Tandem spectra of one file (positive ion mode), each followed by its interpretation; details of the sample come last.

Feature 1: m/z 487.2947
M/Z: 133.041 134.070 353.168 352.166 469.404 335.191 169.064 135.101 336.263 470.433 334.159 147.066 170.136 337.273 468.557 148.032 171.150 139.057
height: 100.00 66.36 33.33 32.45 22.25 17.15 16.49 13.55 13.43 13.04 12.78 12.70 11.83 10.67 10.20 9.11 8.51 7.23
Low-mass fragments fit 147.066 C7H7N4+, 135.101 C6H15O3+. RT = 7.8 min

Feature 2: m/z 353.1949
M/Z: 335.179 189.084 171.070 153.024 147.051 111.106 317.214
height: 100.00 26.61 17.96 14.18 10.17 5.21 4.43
The ion is C19H29O6+. This scan alone may not settle the call. RT = 7.3 min

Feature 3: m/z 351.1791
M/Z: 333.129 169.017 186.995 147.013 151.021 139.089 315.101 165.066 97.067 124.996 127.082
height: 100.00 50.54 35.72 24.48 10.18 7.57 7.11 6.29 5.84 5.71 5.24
The ion is C19H27O6+. This scan alone may not settle the call. Much of the strong signal is not assigned to this ion. RT = 7.7 min

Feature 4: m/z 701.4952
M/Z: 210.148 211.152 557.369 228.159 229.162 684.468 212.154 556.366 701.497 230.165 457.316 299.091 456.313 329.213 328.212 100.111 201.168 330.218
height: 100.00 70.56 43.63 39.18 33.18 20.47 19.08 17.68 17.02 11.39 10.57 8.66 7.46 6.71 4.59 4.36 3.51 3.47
Likely Enniatin A, CCC(C)C1C(=O)OC(C(C)C)C(=O)N(C)C(C(C)CC)C(=O)OC(C(C)C)C(=O)N(C)C(C(C)CC)C(=O)OC(C(C)C)C(=O)N1C or a close isomer (C36H63N3O9, [M+NH4]+). What was isolated is the M+2 isotope of that ion. Estimated probability 0.78. RT = 7.1 min

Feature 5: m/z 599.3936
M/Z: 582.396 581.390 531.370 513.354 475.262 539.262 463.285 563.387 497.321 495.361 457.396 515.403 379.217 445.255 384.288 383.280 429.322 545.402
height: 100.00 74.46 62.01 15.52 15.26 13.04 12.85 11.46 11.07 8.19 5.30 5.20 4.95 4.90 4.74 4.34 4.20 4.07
Tentative composition C36H55O7+. RT = 7.4 min

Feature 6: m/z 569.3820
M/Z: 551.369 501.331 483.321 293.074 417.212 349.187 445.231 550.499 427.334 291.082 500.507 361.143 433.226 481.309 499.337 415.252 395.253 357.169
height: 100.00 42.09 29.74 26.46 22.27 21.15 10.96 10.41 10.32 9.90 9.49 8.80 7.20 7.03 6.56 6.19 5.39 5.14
Tentative composition C35H53O6+. This scan alone may not settle the call. Much of the strong signal is not assigned to this ion. RT = 7.6 min

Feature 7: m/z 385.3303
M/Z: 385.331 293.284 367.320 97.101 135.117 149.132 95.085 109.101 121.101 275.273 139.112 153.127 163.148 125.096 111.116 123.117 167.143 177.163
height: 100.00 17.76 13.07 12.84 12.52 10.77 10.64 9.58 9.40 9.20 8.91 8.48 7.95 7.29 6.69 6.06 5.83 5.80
A weak lead: MG 20:1, C23H44O4, [M+H]+. Estimated probability 0.59. RT = 7.6 min.
Peaks: 95.085 = C7H11+ | 97.101 = C7H13+ | 109.101 = C8H13+ | 111.116 = C8H15+ | 121.101 = C9H13+ | 123.117 = C9H15+ | 125.096 = C8H13O+ | 135.117 = C10H15+ | 139.112 = C9H15O+ | 149.132 = C11H17+ | 153.127 = C10H17O+ | 163.148 = C12H19+ | 167.143 = C11H19O+ | 177.163 = C13H21+ | 275.273 = C20H35+ | 293.284 = C20H37O+ (loss of C3H8O3) | 367.320 = C23H43O3+ (loss of H2O) | 385.331 = C23H45O4+ precursor

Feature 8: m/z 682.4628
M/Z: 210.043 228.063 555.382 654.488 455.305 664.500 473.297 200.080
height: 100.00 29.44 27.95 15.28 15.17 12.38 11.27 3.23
[M+H]+ of C36H63N3O9; a weak lead is Enniatin A, CCC(C)C1C(=O)OC(C(C)C)C(=O)N(C)C(C(C)CC)C(=O)OC(C(C)C)C(=O)N(C)C(C(C)CC)C(=O)OC(C(C)C)C(=O)N1C or something close to it. This scan alone may not settle the call. Estimated probability 0.70. RT = 7.0 min.
Peaks: 228.063 = C10H12O6+• | 473.297 = C24H43NO8+•
Ranked candidates for C36H63N3O9 [M+H]+: Enniatin A, CCC(C)C1C(=O)OC(C(C)C)C(=O)N(C)C(C(C)CC)C(=O)OC(C(C)C)C(=O)N(C)C(C(C)CC)C(=O)OC(C(C)C)C(=O)N1C (0.70) | not listed (0.30)

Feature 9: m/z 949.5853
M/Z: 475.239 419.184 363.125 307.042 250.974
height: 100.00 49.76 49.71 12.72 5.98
Tentative composition C56H87O8P2+. This scan alone may not settle the call. Estimated probability 0.74. RT = 7.0 min.
Peaks: 363.125 = C19H25O3P2+
Ranked candidates for C28H43O4P [2M+H]+: bis(2,4-ditert-butylphenyl) hydrogen phosphate, CC(C)(C)c1ccc(OP(=O)(O)Oc2ccc(C(C)(C)C)cc2C(C)(C)C)c(C(C)(C)C)c1 (0.29) | bis(2,6-ditert-butylphenyl) hydrogen phosphate, CC(C)(C)c1cccc(C(C)(C)C)c1OP(=O)(O)Oc1c(C(C)(C)C)cccc1C(C)(C)C (0.03) | not listed (0.68)

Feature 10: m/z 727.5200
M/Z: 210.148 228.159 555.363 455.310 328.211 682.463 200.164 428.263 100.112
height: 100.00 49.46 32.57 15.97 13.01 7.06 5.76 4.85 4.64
Tentative composition C38H71N4O9+. Estimated probability 0.59. RT = 7.1 min.
Peaks: 100.112 = C6H14N+ | 200.164 = C11H22NO2+ | 210.148 = C12H20NO2+ | 228.159 = C12H22NO3+ | 328.211 = C17H30NO5+ | 428.263 = C22H38NO7+ | 455.310 = C24H43N2O6+ | 555.363 = C29H51N2O8+ | 682.463 = C36H64N3O9+ (loss of C2H7N)

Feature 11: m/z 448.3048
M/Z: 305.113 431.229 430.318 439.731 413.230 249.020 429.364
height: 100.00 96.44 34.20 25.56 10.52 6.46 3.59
Tentative composition C26H42NO5+. This scan alone may not settle the call. Much of the strong signal is not assigned to this ion. RT = 7.4 min

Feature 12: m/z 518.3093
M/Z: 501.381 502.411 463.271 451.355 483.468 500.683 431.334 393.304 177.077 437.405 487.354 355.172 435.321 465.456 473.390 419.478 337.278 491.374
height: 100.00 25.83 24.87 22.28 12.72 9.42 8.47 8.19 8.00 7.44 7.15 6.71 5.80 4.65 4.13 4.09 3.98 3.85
Tentative composition C29H44NO7+. This ion alone may not settle the call. Much of the strong signal is not assigned to this ion. RT = 7.2 min

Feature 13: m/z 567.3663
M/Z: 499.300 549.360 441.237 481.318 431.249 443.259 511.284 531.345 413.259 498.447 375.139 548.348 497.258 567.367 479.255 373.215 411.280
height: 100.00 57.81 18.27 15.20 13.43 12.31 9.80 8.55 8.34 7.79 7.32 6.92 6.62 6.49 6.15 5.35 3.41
The ion is C35H51O6+. This scan alone may not settle the call. Much of the strong signal is not assigned to this ion. RT = 7.2 min

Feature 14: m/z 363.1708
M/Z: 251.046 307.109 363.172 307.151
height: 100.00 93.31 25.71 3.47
Tentative composition C20H28O4P+. Estimated probability 0.60. RT = 7.0 min.
Peaks: 251.046 = C12H12O4P+ | 307.109 = C16H20O4P+ (loss of C4H8) | 363.172 = C20H28O4P+ precursor
Ranked candidates for C20H27O4P [M+H]+: bis(4-tert-butylphenyl) hydrogen phosphate, CC(C)(C)c1ccc(OP(=O)(O)Oc2ccc(C(C)(C)C)cc2)cc1 (0.17) | dibutyl (4-phenylphenyl) phosphate, CCCCOP(=O)(OCCCC)Oc1ccc(-c2ccccc2)cc1 (0.06) | bis(2-tert-butylphenyl) hydrogen phosphate, CC(C)(C)c1ccccc1OP(=O)(O)Oc1ccccc1C(C)(C)C (0.03) | not listed (0.74)

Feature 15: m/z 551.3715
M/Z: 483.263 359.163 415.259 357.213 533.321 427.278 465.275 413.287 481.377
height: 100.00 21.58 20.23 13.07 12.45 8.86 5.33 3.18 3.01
Tentative composition C35H51O5+. This scan alone may not settle the call. Much of the strong signal is not assigned to this ion. RT = 7.9 min

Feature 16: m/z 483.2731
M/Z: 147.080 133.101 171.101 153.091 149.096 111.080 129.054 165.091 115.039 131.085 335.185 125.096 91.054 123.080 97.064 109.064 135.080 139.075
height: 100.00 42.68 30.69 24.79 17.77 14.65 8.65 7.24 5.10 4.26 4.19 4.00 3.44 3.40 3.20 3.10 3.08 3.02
Tentative composition C29H39O6+. Estimated probability 0.56. RT = 7.3 min.
Peaks: 111.080 = C7H11O+ | 115.039 = C5H7O3+ | 129.054 = C6H9O3+ | 131.085 = C10H11+ | 133.101 = C10H13+ | 147.080 = C10H11O+ | 149.096 = C10H13O+ | 153.091 = C9H13O2+ | 165.091 = C10H13O2+ | 171.101 = C9H15O3+ | 335.185 = C19H27O5+
Ranked candidates for C29H38O6 [M+H]+: C=CCC1OC(c2ccc(CCC)cc2)OC2C(C(O)CO)OC(c3ccc(CCC)cc3)OC12 (0.11) | not listed (0.89)

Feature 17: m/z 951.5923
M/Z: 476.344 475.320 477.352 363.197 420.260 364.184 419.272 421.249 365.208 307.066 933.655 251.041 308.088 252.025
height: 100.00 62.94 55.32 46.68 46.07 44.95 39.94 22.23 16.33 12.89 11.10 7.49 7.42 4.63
Tentative composition C56H87O8P2+. What was isolated is the M+2 isotope of that ion. Estimated probability 0.67. RT = 7.0 min

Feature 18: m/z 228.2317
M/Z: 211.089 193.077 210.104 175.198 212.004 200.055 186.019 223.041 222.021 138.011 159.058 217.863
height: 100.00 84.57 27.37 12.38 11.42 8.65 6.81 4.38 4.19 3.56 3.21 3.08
Tentative composition C14H30NO+. This scan alone may not settle the call. Much of the strong signal is not assigned to this ion. RT = 7.5 min

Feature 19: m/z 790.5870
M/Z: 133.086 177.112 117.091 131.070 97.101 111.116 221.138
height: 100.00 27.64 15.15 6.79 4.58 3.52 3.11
C39H84NO14+; most likely C39H80O14 as [M+NH4]+. No structure assigned. Estimated probability 0.82. RT = 7.5 min.
Peaks: 97.101 = C7H13+ | 117.091 = C6H13O2+ | 131.070 = C6H11O3+ | 133.086 = C6H13O3+ | 177.112 = C8H17O4+
Ranked candidates for C39H80O14 [M+NH4]+: CCCCCCCCCCCCCOCCOCCOCCOCCOCCOCCOCCOCCOCCOCCOCCOCCOCCO (0.29) | CC(C)CCCCCCCCCCOCCOCCOCCOCCOCCOCCOCCOCCOCCOCCOCCOCCOCCO (0.11) | not listed (0.60)

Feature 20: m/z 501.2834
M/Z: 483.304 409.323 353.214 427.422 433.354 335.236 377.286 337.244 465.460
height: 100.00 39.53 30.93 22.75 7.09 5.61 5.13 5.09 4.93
Tentative composition C29H41O7+. This scan alone may not settle the call. Much of the strong signal is not assigned to this ion. RT = 7.3 min

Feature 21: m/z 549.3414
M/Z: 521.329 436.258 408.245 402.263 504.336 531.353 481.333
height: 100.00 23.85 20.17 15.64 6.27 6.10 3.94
The ion is C32H45N4O4+. This scan alone may not settle the call. RT = 7.3 min

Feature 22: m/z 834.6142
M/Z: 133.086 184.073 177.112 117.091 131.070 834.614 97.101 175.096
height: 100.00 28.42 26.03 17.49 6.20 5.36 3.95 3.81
C41H88NO15+; most likely C41H84O15 as [M+NH4]+. No structure assigned. Estimated probability 0.75. RT = 7.5 min.
Peaks: 117.091 = C6H13O2+ | 131.070 = C6H11O3+ | 133.086 = C6H13O3+ | 177.112 = C8H17O4+ | 184.073 = C9H12O4+• | 834.614 = C41H88NO15+ precursor
Ranked candidates for C41H84O15 [M+NH4]+: CCCCCCCCCCCCCOCCOCCOCCOCCOCCOCCOCCOCCOCCOCCOCCOCCOCCOCCO (0.30) | CC(C)CCCCCCCCCCOCCOCCOCCOCCOCCOCCOCCOCCOCCOCCOCCOCCOCCOCCO (0.09) | not listed (0.61)

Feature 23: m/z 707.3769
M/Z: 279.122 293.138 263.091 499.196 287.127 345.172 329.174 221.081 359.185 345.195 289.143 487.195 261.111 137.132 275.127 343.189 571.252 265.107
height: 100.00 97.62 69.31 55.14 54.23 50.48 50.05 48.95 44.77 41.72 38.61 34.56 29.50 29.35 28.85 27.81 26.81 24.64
Low-mass fragments fit 137.132 C10H17+. RT = 7.8 min

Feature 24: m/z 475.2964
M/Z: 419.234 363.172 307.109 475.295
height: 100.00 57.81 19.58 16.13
C28H44O4P+; most likely C28H43O4P as [M+H]+. No structure assigned. Estimated probability 0.89. RT = 7.2 min.
Peaks: 307.109 = C16H20O4P+ | 363.172 = C20H28O4P+ | 419.234 = C24H36O4P+ (loss of C4H8) | 475.295 = C28H44O4P+ precursor
Ranked candidates for C28H43O4P [M+H]+: bis(2,4-ditert-butylphenyl) hydrogen phosphate, CC(C)(C)c1ccc(OP(=O)(O)Oc2ccc(C(C)(C)C)cc2C(C)(C)C)c(C(C)(C)C)c1 (0.42) | bis(3,5-ditert-butyl-4-hydroxyphenyl)phosphinic acid, CC(C)(C)c1cc(P(=O)(O)c2cc(C(C)(C)C)c(O)c(C(C)(C)C)c2)cc(C(C)(C)C)c1O (0.05) | CC(C)(C)c1cc(-c2cc(C(C)(C)C)cc(C(C)(C)C)c2OP(O)O)c(O)c(C(C)(C)C)c1 (0.04) | bis(3,5-ditert-butylphenyl) hydrogen phosphate, CC(C)(C)c1cc(OP(=O)(O)Oc2cc(C(C)(C)C)cc(C(C)(C)C)c2)cc(C(C)(C)C)c1 (0.03) | CC(C)(C)c1cc(OPOc2cc(C(C)(C)C)c(O)c(C(C)(C)C)c2)cc(C(C)(C)C)c1O (in silico) (0.03) | not listed (0.43)

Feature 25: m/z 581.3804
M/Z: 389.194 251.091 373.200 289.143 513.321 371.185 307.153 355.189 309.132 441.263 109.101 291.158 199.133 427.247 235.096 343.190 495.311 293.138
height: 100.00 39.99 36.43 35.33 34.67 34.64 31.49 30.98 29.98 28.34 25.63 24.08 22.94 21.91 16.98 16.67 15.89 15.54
Tentative composition C36H53O6+. Estimated probability 0.58. RT = 7.4 min.
Peaks: 109.101 = C8H13+ | 199.133 = C11H19O3+ | 235.096 = C13H15O4+ | 251.091 = C13H15O5+ | 289.143 = C17H21O4+ | 291.158 = C17H23O4+ | 293.138 = C16H21O5+ | 307.153 = C17H23O5+ | 309.132 = C16H21O6+ | 343.190 = C21H27O4+ | 355.189 = C22H27O4+ | 371.185 = C22H27O5+ | 373.200 = C22H29O5+ | 389.194 = C22H29O6+ | 427.247 = C26H35O5+ | 441.263 = C27H37O5+ | 495.311 = C31H43O5+ (loss of C5H10O) | 513.321 = C31H45O6+ (loss of C5H8)

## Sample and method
Source given for the study: soil microbial community
Mass spectrometer: LTQ Orbitrap Velos Pro
Method: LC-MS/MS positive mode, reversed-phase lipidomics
Time: 10 min after wet-up
Material: arid grassland soil
Treatment: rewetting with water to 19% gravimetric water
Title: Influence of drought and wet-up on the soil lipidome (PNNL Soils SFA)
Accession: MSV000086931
